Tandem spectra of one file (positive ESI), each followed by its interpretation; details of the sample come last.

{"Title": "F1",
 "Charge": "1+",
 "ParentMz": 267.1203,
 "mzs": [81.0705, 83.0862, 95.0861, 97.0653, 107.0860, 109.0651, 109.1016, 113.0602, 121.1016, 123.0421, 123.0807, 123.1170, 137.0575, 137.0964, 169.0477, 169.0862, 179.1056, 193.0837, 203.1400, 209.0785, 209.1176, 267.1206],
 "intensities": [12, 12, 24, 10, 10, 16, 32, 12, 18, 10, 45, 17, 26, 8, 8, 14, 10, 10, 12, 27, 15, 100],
 "ann": ["C6H9+ (loss of C6H11NaO5)", "C6H11+ (loss of C6H9NaO5)", "C7H11+ (loss of C5H9NaO5)", "C6H9O+ (loss of C6H11NaO4)", "C8H11+ (loss of C4H9NaO5)", "C7H9O+ (loss of C5H11NaO4)", "C8H13+ (loss of C4H7NaO5)", "C6H9O2+ (loss of C6H11NaO3)", "", "", "", "", "C6H10NaO2+ (loss of C6H10O3)", "", "C6H10NaO4+ (loss of C6H10O)", "C9H13O3+ (loss of C3H7NaO2)", "C9H16NaO2+ (loss of C3H4O3)", "C9H14NaO3+ (loss of C3H6O2)", "", "C9H14NaO4+ (loss of C3H6O)", "C12H17O3+ (loss of H3NaO2)", "precursor"]}
ID: Likely formula C12H20O5 ([M+Na]+, ion C12H20NaO5+). Confidence 0.80. Elutes at 7.6 min.

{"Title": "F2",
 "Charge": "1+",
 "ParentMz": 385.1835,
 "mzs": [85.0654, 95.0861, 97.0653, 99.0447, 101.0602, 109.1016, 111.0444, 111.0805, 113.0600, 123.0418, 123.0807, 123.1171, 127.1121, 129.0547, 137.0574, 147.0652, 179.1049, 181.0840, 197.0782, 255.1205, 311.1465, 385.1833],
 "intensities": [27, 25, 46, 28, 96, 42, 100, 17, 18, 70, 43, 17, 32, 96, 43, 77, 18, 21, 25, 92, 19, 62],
 "ann": ["C5H9O+", "C7H11+", "C6H9O+", "C5H7O2+", "C5H9O2+", "C8H13+", "C6H7O2+", "C7H11O+", "C6H9O2+", "", "", "", "C8H15O+", "C6H9O3+", "C6H10NaO2+", "C6H11O4+", "C9H16NaO2+", "C8H14NaO3+", "C8H14NaO4+ (loss of C9H16O4)", "C11H20NaO5+ (loss of C6H10O3)", "C14H24NaO6+ (loss of C3H6O2)", "precursor"]}
ID: Tentative composition C17H30NaO8+. This ion alone may not settle the call. Confidence 0.70. Elutes at 7.7 min.

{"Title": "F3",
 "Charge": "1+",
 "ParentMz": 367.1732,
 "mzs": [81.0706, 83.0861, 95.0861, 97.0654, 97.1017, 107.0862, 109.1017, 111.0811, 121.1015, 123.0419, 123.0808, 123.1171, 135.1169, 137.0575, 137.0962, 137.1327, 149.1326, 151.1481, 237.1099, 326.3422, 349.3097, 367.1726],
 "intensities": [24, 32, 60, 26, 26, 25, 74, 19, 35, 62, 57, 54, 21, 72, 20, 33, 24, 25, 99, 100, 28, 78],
 "ann": ["C6H9+", "C6H11+", "C7H11+", "C6H9O+", "C7H13+", "C8H11+", "C8H13+", "C7H11O+", "", "", "", "", "", "C6H10NaO2+", "", "C10H17+", "C11H17+", "C11H19+", "C11H18NaO4+ (loss of C6H10O3)", "", "", "precursor"]}
ID: Likely formula C17H28O7 ([M+Na]+, ion C17H28NaO7+). A better scan would help confirm this. Confidence 0.78. Elutes at 7.7 min.

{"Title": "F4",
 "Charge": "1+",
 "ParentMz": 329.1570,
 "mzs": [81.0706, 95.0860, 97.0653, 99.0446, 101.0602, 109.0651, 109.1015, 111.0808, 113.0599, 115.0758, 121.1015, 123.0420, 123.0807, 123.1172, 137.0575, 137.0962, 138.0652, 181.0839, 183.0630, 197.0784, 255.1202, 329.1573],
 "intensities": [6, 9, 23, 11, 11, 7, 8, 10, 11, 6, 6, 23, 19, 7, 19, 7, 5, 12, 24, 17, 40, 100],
 "ann": ["C6H9+", "C7H11+", "C6H9O+", "C5H7O2+", "C5H9O2+", "C7H9O+", "C8H13+", "C7H11O+", "C6H9O2+", "C6H11O2+", "", "", "", "", "C6H10NaO2+ (loss of C8H16O5)", "", "", "C8H14NaO3+ (loss of C6H12O4)", "C7H12NaO4+ (loss of C7H14O3)", "C8H14NaO4+ (loss of C6H12O3)", "C11H20NaO5+ (loss of C3H6O2)", "precursor"]}
ID: Likely formula C14H26O7 ([M+Na]+, ion C14H26NaO7+). Confidence 0.79. Elutes at 7.7 min.

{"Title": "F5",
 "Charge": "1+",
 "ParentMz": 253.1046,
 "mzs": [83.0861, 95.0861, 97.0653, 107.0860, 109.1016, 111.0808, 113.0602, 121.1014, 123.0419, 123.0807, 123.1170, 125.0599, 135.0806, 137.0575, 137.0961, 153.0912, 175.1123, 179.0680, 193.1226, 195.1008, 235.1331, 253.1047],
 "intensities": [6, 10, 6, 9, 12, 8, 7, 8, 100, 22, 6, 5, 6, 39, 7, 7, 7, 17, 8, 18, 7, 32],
 "ann": ["C6H11+ (loss of C5H7NaO5)", "C7H11+ (loss of C4H7NaO5)", "C6H9O+ (loss of C5H9NaO4)", "C8H11+ (loss of C3H7NaO5)", "C8H13+ (loss of C3H5NaO5)", "C7H11O+ (loss of C4H7NaO4)", "C6H9O2+ (loss of C5H9NaO3)", "", "", "", "", "C7H9O2+ (loss of C4H9NaO3)", "C9H11O+ (loss of C2H7NaO4)", "C6H10NaO2+ (loss of C5H8O3)", "", "C9H13O2+ (loss of C2H5NaO3)", "", "C8H12NaO3+ (loss of C3H6O2)", "", "C9H16NaO3+ (loss of C2H2O2)", "", "precursor"]}
ID: Tentative composition C11H18NaO5+. Confidence 0.56. Elutes at 7.7 min.

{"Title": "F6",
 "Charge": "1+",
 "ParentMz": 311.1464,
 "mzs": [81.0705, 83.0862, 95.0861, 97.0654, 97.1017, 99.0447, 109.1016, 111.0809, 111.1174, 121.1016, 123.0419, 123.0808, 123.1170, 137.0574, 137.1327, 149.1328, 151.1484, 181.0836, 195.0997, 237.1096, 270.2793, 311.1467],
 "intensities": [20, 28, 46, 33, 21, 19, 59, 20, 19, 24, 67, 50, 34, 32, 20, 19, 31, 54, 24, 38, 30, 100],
 "ann": ["C6H9+", "C6H11+", "C7H11+", "C6H9O+", "C7H13+", "C5H7O2+", "C8H13+", "C7H11O+", "C8H15+", "", "", "", "", "C6H10NaO2+ (loss of C8H14O4)", "C10H17+ (loss of C4H7NaO6)", "C11H17+ (loss of C3H7NaO6)", "C11H19+ (loss of C3H5NaO6)", "C8H14NaO3+ (loss of C6H10O3)", "C9H16NaO3+ (loss of C5H8O3)", "C11H18NaO4+ (loss of C3H6O2)", "", "precursor"]}
ID: Tentative composition C14H24NaO6+. Confidence 0.71. Elutes at 7.7 min.

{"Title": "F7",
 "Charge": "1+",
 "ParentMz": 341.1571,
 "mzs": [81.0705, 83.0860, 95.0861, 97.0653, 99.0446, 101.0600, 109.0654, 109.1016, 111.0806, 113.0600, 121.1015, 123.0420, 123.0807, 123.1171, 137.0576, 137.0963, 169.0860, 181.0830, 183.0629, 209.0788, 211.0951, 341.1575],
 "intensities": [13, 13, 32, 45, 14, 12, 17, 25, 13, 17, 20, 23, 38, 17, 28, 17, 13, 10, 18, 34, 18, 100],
 "ann": ["C6H9+", "C6H11+", "C7H11+", "C6H9O+", "C5H7O2+", "C5H9O2+", "C7H9O+", "C8H13+", "C7H11O+", "C6H9O2+", "", "", "", "", "C6H10NaO2+", "", "C9H13O3+ (loss of C6H13NaO4)", "", "C7H12NaO4+ (loss of C8H14O3)", "C9H14NaO4+ (loss of C6H12O3)", "C9H16NaO4+ (loss of C6H10O3)", "precursor"]}
ID: Likely formula C15H26O7 ([M+Na]+, ion C15H26NaO7+). Confidence 0.75. Elutes at 7.7 min.

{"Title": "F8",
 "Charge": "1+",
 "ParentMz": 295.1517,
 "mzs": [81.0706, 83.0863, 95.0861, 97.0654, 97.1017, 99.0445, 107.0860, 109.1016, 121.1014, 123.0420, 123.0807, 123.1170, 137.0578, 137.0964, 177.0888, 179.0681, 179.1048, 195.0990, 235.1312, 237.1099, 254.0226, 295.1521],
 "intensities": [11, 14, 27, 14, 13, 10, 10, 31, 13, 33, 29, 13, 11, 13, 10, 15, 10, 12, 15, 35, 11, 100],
 "ann": ["C6H9+", "C6H11+", "C7H11+", "C6H9O+ (loss of C8H15NaO4)", "C7H13+ (loss of C7H11NaO5)", "C5H7O2+ (loss of C9H17NaO3)", "C8H11+ (loss of C6H13NaO5)", "C8H13+ (loss of C6H11NaO5)", "", "", "", "", "C6H10NaO2+ (loss of C8H14O3)", "", "C9H14NaO2+ (loss of C5H10O3)", "C8H12NaO3+ (loss of C6H12O2)", "C9H16NaO2+ (loss of C5H8O3)", "C9H16NaO3+ (loss of C5H8O2)", "C12H20NaO3+ (loss of C2H4O2)", "C11H18NaO4+ (loss of C3H6O)", "", "precursor"]}
ID: Likely formula C14H24O5 ([M+Na]+, ion C14H24NaO5+). Confidence 0.74. Elutes at 7.7 min.

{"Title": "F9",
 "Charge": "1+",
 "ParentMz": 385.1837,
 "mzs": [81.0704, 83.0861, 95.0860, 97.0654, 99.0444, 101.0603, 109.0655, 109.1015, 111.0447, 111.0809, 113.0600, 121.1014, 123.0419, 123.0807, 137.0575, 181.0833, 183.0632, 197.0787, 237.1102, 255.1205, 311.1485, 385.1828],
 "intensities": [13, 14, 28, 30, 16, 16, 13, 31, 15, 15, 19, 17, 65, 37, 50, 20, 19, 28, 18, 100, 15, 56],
 "ann": ["C6H9+", "C6H11+", "C7H11+", "C6H9O+", "C5H7O2+", "C5H9O2+", "C7H9O+", "C8H13+", "C6H7O2+", "C7H11O+", "C6H9O2+", "", "", "", "C6H10NaO2+", "C8H14NaO3+", "C7H12NaO4+", "C8H14NaO4+ (loss of C9H16O4)", "C11H18NaO4+ (loss of C6H12O4)", "C11H20NaO5+ (loss of C6H10O3)", "C14H24NaO6+ (loss of C3H6O2)", "precursor"]}
ID: Tentative composition C17H30NaO8+. This ion alone may not settle the call. Confidence 0.66. Elutes at 7.8 min.

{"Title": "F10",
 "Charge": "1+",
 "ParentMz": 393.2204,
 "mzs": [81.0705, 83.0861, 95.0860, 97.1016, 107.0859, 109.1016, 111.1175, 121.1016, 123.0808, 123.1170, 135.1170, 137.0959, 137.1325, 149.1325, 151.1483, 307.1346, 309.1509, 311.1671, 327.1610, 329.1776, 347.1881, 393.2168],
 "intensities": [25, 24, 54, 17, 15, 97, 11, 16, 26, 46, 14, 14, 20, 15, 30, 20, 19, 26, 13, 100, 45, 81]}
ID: Fragments with one fitting formula: 151.1483 C11H19+, 149.1325 C11H17+, 137.1325 C10H17+, 111.1175 C8H15+, 109.1016 C8H13+, 107.0859 C8H11+, 97.1016 C7H13+, 95.0860 C7H11+, 83.0861 C6H11+, 81.0705 C6H9+. Elutes at 7.8 min.

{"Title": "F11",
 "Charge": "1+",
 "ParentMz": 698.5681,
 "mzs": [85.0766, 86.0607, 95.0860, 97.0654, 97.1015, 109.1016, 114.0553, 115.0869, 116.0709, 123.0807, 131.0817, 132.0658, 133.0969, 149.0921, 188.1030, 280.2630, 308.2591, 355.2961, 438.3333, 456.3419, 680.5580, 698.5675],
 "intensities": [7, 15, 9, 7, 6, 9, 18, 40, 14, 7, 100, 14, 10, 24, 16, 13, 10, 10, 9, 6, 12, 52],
 "ann": ["C4H9N2+", "C4H8NO+", "C7H11+", "C6H9O+", "C7H13+", "C8H13+", "C5H8NO2+", "C5H11N2O+", "C5H10NO2+", "", "C5H11N2O2+", "C5H10NO3+", "C5H13N2O2+", "C5H13N2O3+", "C7H14N3O3+", "", "C19H34NO2+", "C20H39N2O3+", "C24H44N3O4+", "", "C39H74N3O6+ (loss of H2O)", "precursor"]}
ID: Likely formula C39H75N3O7 ([M+H]+, ion C39H76N3O7+). A better scan would help confirm this. Confidence 0.70. Elutes at 7.8 min.
Possible structures for C39H75N3O7 [M+H]+ (probability): 14% CC(C)CCCCCCCCCCCC(CC(=O)NCC(=O)NC(CCCN)C(=O)O)OC(=O)CC(O)CCCCCCCCCC(C)C (in silico); 6% CC(C)CCCCCCCCCCCC(CC(=O)NCC(=O)NC(CCCN)C(=O)O)OC(=O)C(O)CCCCCCCCCCC(C)C; 80% none of these

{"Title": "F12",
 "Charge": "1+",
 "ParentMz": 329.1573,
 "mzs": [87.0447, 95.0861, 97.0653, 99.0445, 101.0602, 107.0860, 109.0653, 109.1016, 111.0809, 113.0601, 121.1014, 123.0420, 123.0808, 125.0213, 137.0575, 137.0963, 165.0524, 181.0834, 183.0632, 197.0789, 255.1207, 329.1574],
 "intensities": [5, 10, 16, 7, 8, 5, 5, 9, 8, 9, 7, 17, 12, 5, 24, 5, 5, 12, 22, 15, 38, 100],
 "ann": ["C4H7O2+", "C7H11+", "C6H9O+", "C5H7O2+", "C5H9O2+", "C8H11+", "C7H9O+", "C8H13+", "C7H11O+", "C6H9O2+", "", "", "", "C4H6NaO3+", "C6H10NaO2+ (loss of C8H16O5)", "", "C7H10NaO3+ (loss of C7H16O4)", "C8H14NaO3+ (loss of C6H12O4)", "C7H12NaO4+ (loss of C7H14O3)", "C8H14NaO4+ (loss of C6H12O3)", "C11H20NaO5+ (loss of C3H6O2)", "precursor"]}
ID: Likely formula C14H26O7 ([M+Na]+, ion C14H26NaO7+). Confidence 0.78. Elutes at 7.8 min.

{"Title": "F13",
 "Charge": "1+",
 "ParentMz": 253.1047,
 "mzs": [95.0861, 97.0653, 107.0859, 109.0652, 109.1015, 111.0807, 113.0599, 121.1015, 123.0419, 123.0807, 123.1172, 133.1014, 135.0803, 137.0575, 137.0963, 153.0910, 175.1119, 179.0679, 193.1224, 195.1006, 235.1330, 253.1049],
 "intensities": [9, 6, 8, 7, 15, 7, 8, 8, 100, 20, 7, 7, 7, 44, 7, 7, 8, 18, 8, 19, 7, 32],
 "ann": ["C7H11+ (loss of C4H7NaO5)", "C6H9O+ (loss of C5H9NaO4)", "C8H11+ (loss of C3H7NaO5)", "C7H9O+ (loss of C4H9NaO4)", "C8H13+ (loss of C3H5NaO5)", "C7H11O+ (loss of C4H7NaO4)", "C6H9O2+ (loss of C5H9NaO3)", "", "", "", "", "C10H13+ (loss of CH5NaO5)", "C9H11O+ (loss of C2H7NaO4)", "C6H10NaO2+ (loss of C5H8O3)", "", "C9H13O2+ (loss of C2H5NaO3)", "", "C8H12NaO3+ (loss of C3H6O2)", "", "C9H16NaO3+ (loss of C2H2O2)", "", "precursor"]}
ID: Tentative composition C11H18NaO5+. Confidence 0.56. Elutes at 7.8 min.

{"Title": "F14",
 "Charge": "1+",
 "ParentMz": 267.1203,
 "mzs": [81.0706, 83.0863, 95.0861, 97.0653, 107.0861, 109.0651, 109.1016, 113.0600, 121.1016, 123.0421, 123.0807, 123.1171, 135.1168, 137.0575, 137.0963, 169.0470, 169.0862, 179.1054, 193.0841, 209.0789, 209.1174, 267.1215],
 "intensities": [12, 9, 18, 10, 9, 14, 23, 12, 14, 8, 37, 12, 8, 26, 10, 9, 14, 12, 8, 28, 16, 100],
 "ann": ["C6H9+ (loss of C6H11NaO5)", "C6H11+ (loss of C6H9NaO5)", "C7H11+ (loss of C5H9NaO5)", "C6H9O+ (loss of C6H11NaO4)", "C8H11+ (loss of C4H9NaO5)", "C7H9O+ (loss of C5H11NaO4)", "C8H13+ (loss of C4H7NaO5)", "C6H9O2+ (loss of C6H11NaO3)", "", "", "", "", "", "C6H10NaO2+ (loss of C6H10O3)", "", "C6H10NaO4+ (loss of C6H10O)", "C9H13O3+ (loss of C3H7NaO2)", "C9H16NaO2+ (loss of C3H4O3)", "C9H14NaO3+ (loss of C3H6O2)", "C9H14NaO4+ (loss of C3H6O)", "C12H17O3+ (loss of H3NaO2)", "precursor"]}
ID: Likely formula C12H20O5 ([M+Na]+, ion C12H20NaO5+). Confidence 0.80. Elutes at 7.8 min.

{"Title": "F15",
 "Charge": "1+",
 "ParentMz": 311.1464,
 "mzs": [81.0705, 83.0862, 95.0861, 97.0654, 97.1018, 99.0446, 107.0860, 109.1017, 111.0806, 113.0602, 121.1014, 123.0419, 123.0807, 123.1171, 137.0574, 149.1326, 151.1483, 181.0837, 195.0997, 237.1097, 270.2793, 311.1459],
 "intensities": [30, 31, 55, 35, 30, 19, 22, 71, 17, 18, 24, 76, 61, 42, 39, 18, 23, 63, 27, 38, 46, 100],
 "ann": ["C6H9+", "C6H11+", "C7H11+", "C6H9O+", "C7H13+", "C5H7O2+", "C8H11+", "C8H13+", "C7H11O+", "C6H9O2+ (loss of C8H15NaO4)", "", "", "", "", "C6H10NaO2+ (loss of C8H14O4)", "C11H17+ (loss of C3H7NaO6)", "C11H19+ (loss of C3H5NaO6)", "C8H14NaO3+ (loss of C6H10O3)", "C9H16NaO3+ (loss of C5H8O3)", "C11H18NaO4+ (loss of C3H6O2)", "", "precursor"]}
ID: Tentative composition C14H24NaO6+. Confidence 0.71. Elutes at 7.8 min.

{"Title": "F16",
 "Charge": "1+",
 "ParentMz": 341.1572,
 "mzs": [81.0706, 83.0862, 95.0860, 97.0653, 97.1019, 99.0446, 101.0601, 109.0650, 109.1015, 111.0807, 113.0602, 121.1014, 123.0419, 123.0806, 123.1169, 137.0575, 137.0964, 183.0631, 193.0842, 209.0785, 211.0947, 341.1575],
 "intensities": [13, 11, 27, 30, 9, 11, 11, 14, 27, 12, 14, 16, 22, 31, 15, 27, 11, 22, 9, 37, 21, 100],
 "ann": ["C6H9+", "C6H11+", "C7H11+", "C6H9O+", "C7H13+", "C5H7O2+", "C5H9O2+", "C7H9O+", "C8H13+", "C7H11O+", "C6H9O2+", "", "", "", "", "C6H10NaO2+", "", "C7H12NaO4+ (loss of C8H14O3)", "C9H14NaO3+ (loss of C6H12O4)", "C9H14NaO4+ (loss of C6H12O3)", "C9H16NaO4+ (loss of C6H10O3)", "precursor"]}
ID: Likely formula C15H26O7 ([M+Na]+, ion C15H26NaO7+). Confidence 0.75. Elutes at 7.8 min.

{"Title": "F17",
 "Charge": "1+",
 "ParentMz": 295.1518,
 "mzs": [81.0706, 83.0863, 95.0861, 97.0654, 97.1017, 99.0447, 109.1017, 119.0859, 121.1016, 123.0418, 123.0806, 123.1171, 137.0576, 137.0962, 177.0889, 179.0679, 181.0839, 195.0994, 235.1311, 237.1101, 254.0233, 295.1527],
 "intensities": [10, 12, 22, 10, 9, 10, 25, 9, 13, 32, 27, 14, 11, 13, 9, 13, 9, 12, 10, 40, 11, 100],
 "ann": ["C6H9+", "C6H11+", "C7H11+", "C6H9O+ (loss of C8H15NaO4)", "C7H13+ (loss of C7H11NaO5)", "C5H7O2+ (loss of C9H17NaO3)", "C8H13+ (loss of C6H11NaO5)", "C9H11+ (loss of C5H13NaO5)", "", "", "", "", "C6H10NaO2+ (loss of C8H14O3)", "", "C9H14NaO2+ (loss of C5H10O3)", "C8H12NaO3+ (loss of C6H12O2)", "C8H14NaO3+ (loss of C6H10O2)", "C9H16NaO3+ (loss of C5H8O2)", "C12H20NaO3+ (loss of C2H4O2)", "C11H18NaO4+ (loss of C3H6O)", "", "precursor"]}
ID: Likely formula C14H24O5 ([M+Na]+, ion C14H24NaO5+). Confidence 0.74. Elutes at 7.8 min.

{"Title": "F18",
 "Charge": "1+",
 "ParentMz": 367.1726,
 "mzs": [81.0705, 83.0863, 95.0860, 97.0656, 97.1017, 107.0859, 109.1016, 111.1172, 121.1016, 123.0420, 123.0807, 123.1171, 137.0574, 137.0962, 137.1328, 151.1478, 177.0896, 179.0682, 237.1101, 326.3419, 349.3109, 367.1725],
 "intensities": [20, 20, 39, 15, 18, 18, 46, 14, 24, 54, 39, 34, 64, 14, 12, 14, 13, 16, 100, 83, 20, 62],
 "ann": ["C6H9+", "C6H11+", "C7H11+", "C6H9O+", "C7H13+", "C8H11+", "C8H13+", "C8H15+", "", "", "", "", "C6H10NaO2+", "", "C10H17+", "C11H19+", "C9H14NaO2+ (loss of C8H14O5)", "C8H12NaO3+ (loss of C9H16O4)", "C11H18NaO4+ (loss of C6H10O3)", "", "", "precursor"]}
ID: Tentative composition C17H28NaO7+. Confidence 0.76. Elutes at 7.9 min.

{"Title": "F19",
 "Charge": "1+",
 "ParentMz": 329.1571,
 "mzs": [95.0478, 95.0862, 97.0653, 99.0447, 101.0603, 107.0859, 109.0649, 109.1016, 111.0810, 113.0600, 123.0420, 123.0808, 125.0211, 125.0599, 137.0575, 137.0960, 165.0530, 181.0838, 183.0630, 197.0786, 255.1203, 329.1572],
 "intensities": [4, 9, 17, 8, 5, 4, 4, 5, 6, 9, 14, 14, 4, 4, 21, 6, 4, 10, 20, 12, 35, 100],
 "ann": ["C4H8NaO+", "C7H11+", "C6H9O+", "C5H7O2+", "C5H9O2+", "C8H11+", "C7H9O+", "C8H13+", "C7H11O+", "C6H9O2+", "", "", "C4H6NaO3+", "C7H9O2+", "C6H10NaO2+ (loss of C8H16O5)", "", "C7H10NaO3+ (loss of C7H16O4)", "C8H14NaO3+ (loss of C6H12O4)", "C7H12NaO4+ (loss of C7H14O3)", "C8H14NaO4+ (loss of C6H12O3)", "C11H20NaO5+ (loss of C3H6O2)", "precursor"]}
ID: Tentative composition C14H26NaO7+. This ion alone may not settle the call. Confidence 0.84. Elutes at 7.9 min.

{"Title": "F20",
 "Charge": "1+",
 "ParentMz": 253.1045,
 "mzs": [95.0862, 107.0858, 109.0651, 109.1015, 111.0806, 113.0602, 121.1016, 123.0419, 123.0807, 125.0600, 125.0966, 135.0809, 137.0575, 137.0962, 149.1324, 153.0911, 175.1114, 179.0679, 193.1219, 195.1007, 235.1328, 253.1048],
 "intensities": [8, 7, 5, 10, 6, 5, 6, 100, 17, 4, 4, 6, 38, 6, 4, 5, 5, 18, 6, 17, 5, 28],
 "ann": ["C7H11+ (loss of C4H7NaO5)", "C8H11+ (loss of C3H7NaO5)", "C7H9O+ (loss of C4H9NaO4)", "C8H13+ (loss of C3H5NaO5)", "C7H11O+ (loss of C4H7NaO4)", "C6H9O2+ (loss of C5H9NaO3)", "", "", "", "C7H9O2+ (loss of C4H9NaO3)", "", "C9H11O+ (loss of C2H7NaO4)", "C6H10NaO2+ (loss of C5H8O3)", "", "", "C9H13O2+ (loss of C2H5NaO3)", "", "C8H12NaO3+ (loss of C3H6O2)", "", "C9H16NaO3+ (loss of C2H2O2)", "", "precursor"]}
ID: Likely formula C11H18O5 ([M+Na]+, ion C11H18NaO5+). Confidence 0.81. Elutes at 7.9 min.

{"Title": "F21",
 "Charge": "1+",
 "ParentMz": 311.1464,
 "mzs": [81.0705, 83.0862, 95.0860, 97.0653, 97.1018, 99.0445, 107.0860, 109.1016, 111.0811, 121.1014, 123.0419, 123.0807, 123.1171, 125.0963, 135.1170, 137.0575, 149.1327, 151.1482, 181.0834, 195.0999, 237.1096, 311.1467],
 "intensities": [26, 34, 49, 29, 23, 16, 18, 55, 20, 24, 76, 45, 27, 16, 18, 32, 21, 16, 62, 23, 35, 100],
 "ann": ["C6H9+", "C6H11+", "C7H11+", "C6H9O+", "C7H13+", "C5H7O2+", "C8H11+", "C8H13+", "C7H11O+", "", "", "", "", "", "", "C6H10NaO2+ (loss of C8H14O4)", "C11H17+ (loss of C3H7NaO6)", "C11H19+ (loss of C3H5NaO6)", "C8H14NaO3+ (loss of C6H10O3)", "C9H16NaO3+ (loss of C5H8O3)", "C11H18NaO4+ (loss of C3H6O2)", "precursor"]}
ID: Tentative composition C14H24NaO6+. Confidence 0.71. Elutes at 7.9 min.

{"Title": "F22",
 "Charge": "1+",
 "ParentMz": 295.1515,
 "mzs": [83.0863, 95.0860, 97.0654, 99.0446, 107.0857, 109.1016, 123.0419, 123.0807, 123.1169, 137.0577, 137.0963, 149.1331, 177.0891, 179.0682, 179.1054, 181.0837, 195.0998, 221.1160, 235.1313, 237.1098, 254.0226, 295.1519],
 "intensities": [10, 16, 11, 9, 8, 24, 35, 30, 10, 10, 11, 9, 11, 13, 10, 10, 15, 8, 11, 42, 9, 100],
 "ann": ["C6H11+", "C7H11+", "C6H9O+ (loss of C8H15NaO4)", "C5H7O2+ (loss of C9H17NaO3)", "C8H11+ (loss of C6H13NaO5)", "C8H13+ (loss of C6H11NaO5)", "", "", "", "C6H10NaO2+ (loss of C8H14O3)", "", "C11H17+ (loss of C3H7NaO5)", "C9H14NaO2+ (loss of C5H10O3)", "C8H12NaO3+ (loss of C6H12O2)", "C9H16NaO2+ (loss of C5H8O3)", "C8H14NaO3+ (loss of C6H10O2)", "C9H16NaO3+ (loss of C5H8O2)", "C11H18NaO3+ (loss of C3H6O2)", "C12H20NaO3+ (loss of C2H4O2)", "C11H18NaO4+ (loss of C3H6O)", "", "precursor"]}
ID: Likely formula C14H24O5 ([M+Na]+, ion C14H24NaO5+). Confidence 0.75. Elutes at 7.9 min.

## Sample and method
Mass spectrometer: Q Exactive
Method: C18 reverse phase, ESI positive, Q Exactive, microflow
Run type: blank
Dataset: 09182020 Mouse diet study microflow
Repository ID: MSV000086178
